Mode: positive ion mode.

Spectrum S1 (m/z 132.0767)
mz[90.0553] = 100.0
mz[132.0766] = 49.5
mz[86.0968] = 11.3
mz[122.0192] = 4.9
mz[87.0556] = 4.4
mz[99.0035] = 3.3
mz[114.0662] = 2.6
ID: [M+H]+ of C4H9N3O2, probably Creatine, CN(CC(=O)O)C(=N)N. (p = 0.88). Retention 2.4 min.
Fragment ions: 132.0766: C4H10N3O2+ precursor | 90.0553: C3H8NO2+ (CH2N2 lost) | 87.0556: C3H7N2O+ (CH3NO lost)
Possible structures for C4H9N3O2 [M+H]+ (probability): Creatine, CN(CC(=O)O)C(=N)N: 88% | none of these: 12%

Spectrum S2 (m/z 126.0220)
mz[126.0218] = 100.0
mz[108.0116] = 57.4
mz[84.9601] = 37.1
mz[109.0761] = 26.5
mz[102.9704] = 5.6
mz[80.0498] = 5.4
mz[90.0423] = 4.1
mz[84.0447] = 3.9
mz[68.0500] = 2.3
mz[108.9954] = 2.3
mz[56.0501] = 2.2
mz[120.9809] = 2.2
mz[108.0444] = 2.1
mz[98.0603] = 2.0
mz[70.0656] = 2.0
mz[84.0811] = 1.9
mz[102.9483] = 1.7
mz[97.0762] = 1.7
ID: Tentatively Taurine, NCCS(=O)(=O)O (C2H7NO3S, [M+H]+). Retention 2.4 min.

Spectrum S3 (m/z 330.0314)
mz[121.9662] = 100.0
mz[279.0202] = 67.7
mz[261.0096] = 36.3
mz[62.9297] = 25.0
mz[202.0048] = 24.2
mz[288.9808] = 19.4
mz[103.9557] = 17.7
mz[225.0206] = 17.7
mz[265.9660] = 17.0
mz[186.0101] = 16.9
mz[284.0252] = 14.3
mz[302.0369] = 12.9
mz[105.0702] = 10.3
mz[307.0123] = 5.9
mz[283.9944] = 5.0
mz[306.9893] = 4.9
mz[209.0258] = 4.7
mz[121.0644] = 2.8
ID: Losses from the precursor: CO to 302.0369. Fragments with one fitting formula: 105.0702 C8H9+. Formula: undetermined. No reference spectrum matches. Retention 1.9 min.

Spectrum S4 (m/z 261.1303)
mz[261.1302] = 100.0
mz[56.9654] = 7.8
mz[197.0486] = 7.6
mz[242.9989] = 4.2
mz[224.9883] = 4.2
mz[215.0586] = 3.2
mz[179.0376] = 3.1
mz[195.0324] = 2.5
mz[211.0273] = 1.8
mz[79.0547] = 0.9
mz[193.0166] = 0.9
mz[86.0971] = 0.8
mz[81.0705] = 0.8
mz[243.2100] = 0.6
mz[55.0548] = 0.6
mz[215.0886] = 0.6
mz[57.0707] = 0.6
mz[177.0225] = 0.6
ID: The ion is C10H22NaO6+. This ion alone may not settle the call. Retention 1.9 min.

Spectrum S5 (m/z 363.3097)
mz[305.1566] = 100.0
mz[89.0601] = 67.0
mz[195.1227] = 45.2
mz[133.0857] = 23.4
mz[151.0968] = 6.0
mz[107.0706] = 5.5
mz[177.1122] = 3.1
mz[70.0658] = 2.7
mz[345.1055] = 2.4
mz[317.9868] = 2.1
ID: C20H43O5+; most likely C20H42O5 as [M+H]+. No structure assigned. (p = 0.92). Retention 2.1 min.
Fragment ions: 195.1227: C8H19O5+ | 151.0968: C6H15O4+ | 107.0706: C4H11O3+
Possible structures for C20H42O5 [M+H]+ (probability): 3,6,9,12-Tetraoxatetracosan-1-ol, CCCCCCCCCCCCOCCOCCOCCOCCO: 30% | 2-[2-[2-(2-dodecan-2-yloxyethoxy)ethoxy]ethoxy]ethanol, CCCCCCCCCCC(C)OCCOCCOCCOCCO: 8% | none of these: 62%

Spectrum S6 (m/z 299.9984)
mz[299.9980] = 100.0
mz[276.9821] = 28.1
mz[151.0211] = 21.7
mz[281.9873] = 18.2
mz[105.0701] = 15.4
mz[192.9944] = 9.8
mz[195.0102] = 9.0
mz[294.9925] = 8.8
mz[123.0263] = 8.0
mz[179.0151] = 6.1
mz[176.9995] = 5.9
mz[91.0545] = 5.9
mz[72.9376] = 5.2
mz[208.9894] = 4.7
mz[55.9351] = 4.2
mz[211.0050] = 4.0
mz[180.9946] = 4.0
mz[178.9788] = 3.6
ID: Likely iron adduct ion: FeC10H14NO4S+. (p = 0.89). Retention 1.9 min.

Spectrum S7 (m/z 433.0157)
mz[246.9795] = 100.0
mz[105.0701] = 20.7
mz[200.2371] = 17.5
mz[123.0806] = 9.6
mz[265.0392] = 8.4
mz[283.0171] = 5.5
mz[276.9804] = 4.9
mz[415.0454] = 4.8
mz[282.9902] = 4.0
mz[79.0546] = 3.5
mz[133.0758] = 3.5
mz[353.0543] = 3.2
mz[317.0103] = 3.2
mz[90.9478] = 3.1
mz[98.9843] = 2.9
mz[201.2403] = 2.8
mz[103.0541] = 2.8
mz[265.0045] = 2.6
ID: Fragments with one fitting formula: 123.0806 C8H11O+, 105.0701 C8H9+. Candidate ion formulas, none certain: C12H16N2NaO10P2+, score 0.10. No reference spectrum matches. Retention 2.0 min.

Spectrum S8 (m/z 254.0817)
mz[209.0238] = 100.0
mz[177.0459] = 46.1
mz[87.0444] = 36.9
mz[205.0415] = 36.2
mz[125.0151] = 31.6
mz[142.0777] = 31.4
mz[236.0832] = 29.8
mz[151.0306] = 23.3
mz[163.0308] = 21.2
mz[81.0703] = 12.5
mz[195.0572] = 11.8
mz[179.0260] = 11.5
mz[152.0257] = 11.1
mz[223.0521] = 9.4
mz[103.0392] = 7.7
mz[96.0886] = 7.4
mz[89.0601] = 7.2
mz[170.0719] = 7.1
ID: Losses from the precursor: C2H7N to 209.0238. Fragments with one fitting formula: 103.0392 C4H7O3+, 89.0601 C4H9O2+, 87.0444 C4H7O2+. Formula: undetermined. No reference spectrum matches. Retention 1.9 min.

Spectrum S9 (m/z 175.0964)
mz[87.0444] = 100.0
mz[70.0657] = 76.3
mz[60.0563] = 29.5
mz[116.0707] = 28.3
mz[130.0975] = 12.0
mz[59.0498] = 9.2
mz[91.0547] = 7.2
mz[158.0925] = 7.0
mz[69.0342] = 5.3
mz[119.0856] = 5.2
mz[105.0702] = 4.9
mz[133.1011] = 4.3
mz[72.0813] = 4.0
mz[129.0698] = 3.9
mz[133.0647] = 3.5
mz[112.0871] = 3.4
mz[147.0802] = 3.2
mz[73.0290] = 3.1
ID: Fragments with one fitting formula: 158.0925 C6H12N3O2+, 130.0975 C5H12N3O+, 116.0707 C5H10NO2+, 87.0444 C4H7O2+, 70.0657 C4H8N+, 69.0342 C4H5O+, 59.0498 C3H7O+. Commonly read as 70.0657 (proline immonium), though other structures fit. Formula: undetermined. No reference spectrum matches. Retention 2.0 min.

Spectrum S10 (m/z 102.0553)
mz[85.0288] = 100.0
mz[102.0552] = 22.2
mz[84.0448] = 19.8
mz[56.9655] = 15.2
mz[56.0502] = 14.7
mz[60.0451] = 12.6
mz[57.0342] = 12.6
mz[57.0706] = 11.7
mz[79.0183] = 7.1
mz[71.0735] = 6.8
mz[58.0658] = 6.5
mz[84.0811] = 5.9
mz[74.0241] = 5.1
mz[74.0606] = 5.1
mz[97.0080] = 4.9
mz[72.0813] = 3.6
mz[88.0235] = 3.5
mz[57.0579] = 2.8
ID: C4H8NO2+; most likely C4H7NO2 as [M+H]+. No structure assigned. (p = 0.73). Retention 2.0 min.
Fragment ions: 102.0552: C4H8NO2+ precursor | 85.0288: C4H5O2+ (NH3 lost) | 84.0448: C4H6NO+ (H2O lost) | 74.0606: C3H8NO+ (CO lost) | 74.0241: C2H4NO2+ (C2H4 lost) | 60.0451: C2H6NO+ (C2H2O lost) | 58.0658: C3H8N+ (CO2 lost) | 57.0342: C3H5O+ (CH3NO lost) | 56.0502: C3H6N+ (CH2O2 lost)
Possible structures for C4H7NO2 [M+H]+ (probability): Acetoacetamide, CC(=O)CC(N)=O: 33% | none of these: 67%

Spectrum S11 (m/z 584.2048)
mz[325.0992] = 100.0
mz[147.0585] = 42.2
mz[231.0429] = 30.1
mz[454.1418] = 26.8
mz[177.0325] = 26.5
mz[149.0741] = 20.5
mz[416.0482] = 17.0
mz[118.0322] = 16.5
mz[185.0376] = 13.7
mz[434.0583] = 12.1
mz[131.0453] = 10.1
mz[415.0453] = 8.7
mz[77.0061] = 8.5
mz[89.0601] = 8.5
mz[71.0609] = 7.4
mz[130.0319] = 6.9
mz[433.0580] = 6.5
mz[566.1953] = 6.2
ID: C21H38N5O10S2+; most likely C21H37N5O10S2 as [M+H]+. No structure assigned. This scan alone may not settle the call. (p = 0.86). Retention 2.0 min.
Fragment ions: 566.1953: C21H36N5O9S2+ (H2O lost) | 454.1418: C15H28N5O7S2+ | 185.0376: C7H9N2O2S+ | 177.0325: C5H9N2O3S+ | 149.0741: C5H13N2OS+ | 147.0585: C5H11N2OS+ | 131.0453: C4H7N2O3+ | 130.0319: C5H8NOS+ | 118.0322: C4H8NOS+ | 89.0601: C4H9O2+ | 77.0061: C2H5OS+ | 71.0609: C3H7N2+
Possible structures for C21H37N5O10S2 [M+H]+ (probability): CC(C)(CO)C(O)C(=O)NCCC(=O)NCCSSCC(NC(=O)CCC(N)C(=O)O)C(=O)NCC(=O)O (in silico): 19% | none of these: 81%

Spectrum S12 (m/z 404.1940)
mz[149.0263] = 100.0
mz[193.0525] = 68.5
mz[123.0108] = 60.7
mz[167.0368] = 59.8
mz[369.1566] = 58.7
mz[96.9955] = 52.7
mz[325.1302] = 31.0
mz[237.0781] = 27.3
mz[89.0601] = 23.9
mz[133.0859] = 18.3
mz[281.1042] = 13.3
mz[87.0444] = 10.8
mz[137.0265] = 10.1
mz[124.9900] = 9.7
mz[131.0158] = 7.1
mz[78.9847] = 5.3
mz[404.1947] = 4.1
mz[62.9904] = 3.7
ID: Fragments with one fitting formula: 89.0601 C4H9O2+, 87.0444 C4H7O2+. Commonly read as 89.0601 (polyethylene glycol unit), though other structures fit. Formula: undetermined. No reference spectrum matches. Retention 2.1 min.

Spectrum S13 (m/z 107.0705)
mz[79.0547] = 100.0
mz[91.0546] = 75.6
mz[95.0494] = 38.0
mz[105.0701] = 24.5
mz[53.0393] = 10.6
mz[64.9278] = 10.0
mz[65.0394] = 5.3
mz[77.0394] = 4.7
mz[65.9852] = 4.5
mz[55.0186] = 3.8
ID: Tentative composition C4H11O3+. The call may need more than this one scan. Much of the strong signal is not assigned to this ion. Retention 2.1 min.

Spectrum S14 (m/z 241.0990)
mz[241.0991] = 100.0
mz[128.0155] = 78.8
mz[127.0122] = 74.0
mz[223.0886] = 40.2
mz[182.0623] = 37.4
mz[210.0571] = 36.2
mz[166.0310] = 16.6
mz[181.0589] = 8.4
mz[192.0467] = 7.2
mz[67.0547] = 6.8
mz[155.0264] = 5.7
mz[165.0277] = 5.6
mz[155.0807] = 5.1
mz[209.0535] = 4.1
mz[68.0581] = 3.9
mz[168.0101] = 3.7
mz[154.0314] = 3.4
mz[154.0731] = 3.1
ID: Likely iron adduct ion: FeC10H21N2O+. (p = 0.90). Retention 2.2 min.

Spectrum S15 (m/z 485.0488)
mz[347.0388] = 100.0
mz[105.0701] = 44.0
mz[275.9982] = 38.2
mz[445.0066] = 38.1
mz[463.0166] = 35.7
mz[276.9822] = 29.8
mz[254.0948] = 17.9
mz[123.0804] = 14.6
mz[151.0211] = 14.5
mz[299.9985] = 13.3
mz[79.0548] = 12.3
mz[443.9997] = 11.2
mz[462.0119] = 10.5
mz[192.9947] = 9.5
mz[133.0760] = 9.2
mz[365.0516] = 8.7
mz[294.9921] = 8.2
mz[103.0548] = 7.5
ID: Fragments with one fitting formula: 123.0804 C8H11O+, 105.0701 C8H9+, 103.0548 C8H7+, 79.0548 C6H7+. Candidate ion formulas, none certain: C18H17N2O12S+, score 0.10. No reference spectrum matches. Retention 2.0 min.

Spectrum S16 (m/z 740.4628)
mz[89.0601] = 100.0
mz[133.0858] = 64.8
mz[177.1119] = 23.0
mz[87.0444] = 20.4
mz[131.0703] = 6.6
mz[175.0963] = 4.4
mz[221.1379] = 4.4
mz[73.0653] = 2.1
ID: [M+NH4]+ of C32H66O17, probably HO-PEG16-OH, OCCOCCOCCOCCOCCOCCOCCOCCOCCOCCOCCOCCOCCOCCOCCOCCO. (p = 0.83). Retention 2.3 min.
Fragment ions: 221.1379: C10H21O5+ (*CCOCCOCCOCCOCCO) | 175.0963: C8H15O4+ | 131.0703: C6H11O3+ | 89.0601: C4H9O2+ (*CCOCCO) | 87.0444: C4H7O2+
Possible structures for C32H66O17 [M+NH4]+ (probability): HO-PEG16-OH, OCCOCCOCCOCCOCCOCCOCCOCCOCCOCCOCCOCCOCCOCCOCCOCCO: 83% | none of these: 17%

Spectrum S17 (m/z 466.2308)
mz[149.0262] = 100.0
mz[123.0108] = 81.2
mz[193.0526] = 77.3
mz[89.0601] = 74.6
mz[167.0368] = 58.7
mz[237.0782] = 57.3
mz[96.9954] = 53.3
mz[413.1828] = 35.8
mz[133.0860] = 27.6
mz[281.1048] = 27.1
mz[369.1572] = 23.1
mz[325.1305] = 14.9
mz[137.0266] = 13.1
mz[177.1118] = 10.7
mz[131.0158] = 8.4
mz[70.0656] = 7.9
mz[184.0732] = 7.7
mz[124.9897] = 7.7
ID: Fragments with one fitting formula: 89.0601 C4H9O2+, 70.0656 C4H8N+. Commonly read as 89.0601 (polyethylene glycol unit), though other structures fit. Formula: undetermined. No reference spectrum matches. Retention 2.2 min.

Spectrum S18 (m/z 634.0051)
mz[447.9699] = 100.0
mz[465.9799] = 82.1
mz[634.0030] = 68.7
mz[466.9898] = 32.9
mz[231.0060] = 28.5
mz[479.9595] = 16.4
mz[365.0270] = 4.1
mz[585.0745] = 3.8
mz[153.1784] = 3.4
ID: Likely inorganic or metal-containing ion. (p = 0.80). Retention 1.9 min.

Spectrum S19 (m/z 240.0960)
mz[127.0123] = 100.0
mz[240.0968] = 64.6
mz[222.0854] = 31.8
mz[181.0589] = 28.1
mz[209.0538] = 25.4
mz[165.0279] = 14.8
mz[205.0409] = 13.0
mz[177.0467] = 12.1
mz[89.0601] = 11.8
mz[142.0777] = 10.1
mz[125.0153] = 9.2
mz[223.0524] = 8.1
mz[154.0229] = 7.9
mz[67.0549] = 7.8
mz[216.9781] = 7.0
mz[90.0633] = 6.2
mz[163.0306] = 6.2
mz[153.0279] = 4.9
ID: Losses from the precursor: H2O to 222.0854, CH5N to 209.0538. Fragments with one fitting formula: 89.0601 C4H9O2+. Formula: undetermined. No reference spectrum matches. Retention 2.0 min.

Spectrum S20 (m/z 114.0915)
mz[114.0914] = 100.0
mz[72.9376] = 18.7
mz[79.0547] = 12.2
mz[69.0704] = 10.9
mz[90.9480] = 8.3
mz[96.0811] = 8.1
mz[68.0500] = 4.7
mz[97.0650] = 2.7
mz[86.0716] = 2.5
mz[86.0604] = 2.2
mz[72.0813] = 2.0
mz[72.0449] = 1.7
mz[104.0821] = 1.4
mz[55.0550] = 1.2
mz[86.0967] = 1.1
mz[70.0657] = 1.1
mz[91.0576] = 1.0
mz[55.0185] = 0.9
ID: C6H12NO+; most likely C6H11NO as [M+H]+. No structure assigned. (p = 0.72). Retention 2.4 min.
Fragment ions: 114.0914: C6H12NO+ precursor | 97.0650: C6H9O+ (NH3 lost) | 96.0811: C6H10N+ (H2O lost) | 86.0967: C5H12N+ (CO lost) | 86.0604: C4H8NO+ (C2H4 lost) | 79.0547: C6H7+ (H2O + NH3 lost) | 72.0813: C4H10N+ (C2H2O lost) | 72.0449: C3H6NO+ (C3H6 lost) | 70.0657: C4H8N+ (C2H4O lost) | 69.0704: C5H9+ (CH3NO lost) | 68.0500: C4H6N+ (C2H6O lost) | 55.0550: C4H7+ (C2H5NO lost) | 55.0185: C3H3O+ (C3H9N lost)
Possible structures for C6H11NO [M+H]+ (probability): Caprolactam, OC1=NCCCCC1: 42% | cyclopentanecarboxamide, NC(=O)C1CCCC1: 3% | 2-hydroxyhexanenitrile, CCCCC(O)C#N: 3% | none of these: 52%

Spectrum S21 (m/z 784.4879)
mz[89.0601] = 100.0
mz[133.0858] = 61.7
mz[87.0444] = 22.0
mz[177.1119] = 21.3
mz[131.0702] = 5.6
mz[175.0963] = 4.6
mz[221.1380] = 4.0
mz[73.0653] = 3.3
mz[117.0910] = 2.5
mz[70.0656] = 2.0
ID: [M+NH4]+ of C34H70O18, probably HO-PEG17-OH, OCCOCCOCCOCCOCCOCCOCCOCCOCCOCCOCCOCCOCCOCCOCCOCCOCCO. Likely class: Organooxygen compounds. (p = 0.87). Retention 2.4 min.
Fragment ions: 175.0963: C8H15O4+ | 131.0702: C6H11O3+ | 89.0601: C4H9O2+ (*CCOCCO) | 87.0444: C4H7O2+
Possible structures for C34H70O18 [M+NH4]+ (probability): HO-PEG17-OH, OCCOCCOCCOCCOCCOCCOCCOCCOCCOCCOCCOCCOCCOCCOCCOCCOCCO: 87% | none of these: 13%

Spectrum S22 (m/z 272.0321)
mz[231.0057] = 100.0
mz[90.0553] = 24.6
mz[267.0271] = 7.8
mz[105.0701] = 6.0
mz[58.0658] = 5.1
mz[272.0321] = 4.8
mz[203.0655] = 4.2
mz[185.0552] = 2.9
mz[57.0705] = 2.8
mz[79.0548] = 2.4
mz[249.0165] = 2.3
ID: Fragments with one fitting formula: 105.0701 C8H9+, 90.0553 C3H8NO2+, 58.0658 C3H8N+. Candidate ion formulas, none certain: C11H11ClNO5+, score 0.17. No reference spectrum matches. Retention 2.2 min.

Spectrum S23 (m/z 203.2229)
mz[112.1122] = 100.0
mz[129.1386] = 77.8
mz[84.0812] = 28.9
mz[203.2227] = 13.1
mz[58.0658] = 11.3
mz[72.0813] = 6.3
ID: The ion is C10H27N4+. (p = 1.00). Retention 2.4 min.
Fragment ions: 203.2227: C10H27N4+ precursor | 129.1386: C7H17N2+ (C3H10N2 lost) | 84.0812: C5H10N+ | 72.0813: C4H10N+ | 58.0658: C3H8N+

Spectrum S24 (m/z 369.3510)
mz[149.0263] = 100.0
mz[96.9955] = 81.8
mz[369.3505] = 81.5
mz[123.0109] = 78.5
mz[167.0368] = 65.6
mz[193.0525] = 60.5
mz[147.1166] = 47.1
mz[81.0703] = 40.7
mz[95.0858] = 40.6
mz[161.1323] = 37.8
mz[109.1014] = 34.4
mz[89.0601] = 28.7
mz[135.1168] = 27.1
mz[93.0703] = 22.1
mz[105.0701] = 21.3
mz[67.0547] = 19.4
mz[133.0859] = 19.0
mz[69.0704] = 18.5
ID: The ion is C27H45+. Retention 2.1 min.

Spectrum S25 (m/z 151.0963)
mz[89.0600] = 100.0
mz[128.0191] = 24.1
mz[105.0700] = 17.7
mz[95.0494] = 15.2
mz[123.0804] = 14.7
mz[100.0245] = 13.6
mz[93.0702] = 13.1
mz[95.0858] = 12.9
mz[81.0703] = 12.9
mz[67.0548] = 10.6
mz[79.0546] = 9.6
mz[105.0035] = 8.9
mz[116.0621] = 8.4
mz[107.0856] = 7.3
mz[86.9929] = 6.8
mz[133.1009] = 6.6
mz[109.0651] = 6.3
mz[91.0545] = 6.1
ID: [M+H]+ of C6H14O4; a weak lead is Triethylene glycol, OCCOCCOCCO or something close to it. Retention 2.4 min.

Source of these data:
Species: Mus musculus infected with Trypanosoma cruzi
Mass spectrometer: q-exactive plus
Health: chronic Chagas disease
Material: left ventricle, inner wall
Treatment: Trypanosoma cruzi infection
Title: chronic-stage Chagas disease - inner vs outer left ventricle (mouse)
